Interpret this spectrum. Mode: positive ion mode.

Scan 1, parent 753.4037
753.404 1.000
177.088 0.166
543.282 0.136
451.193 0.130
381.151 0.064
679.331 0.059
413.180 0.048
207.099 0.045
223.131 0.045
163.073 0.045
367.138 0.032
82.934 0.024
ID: Candidate ion formulas, none certain: C37H62NaO14+, score 0.44. It comes off at 472 s.

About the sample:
Sample origin: Hypericum kalmianum
Instrument: Orbitrap Fusion
Material: leaf
Setting: botanical garden, adult live plants
Project: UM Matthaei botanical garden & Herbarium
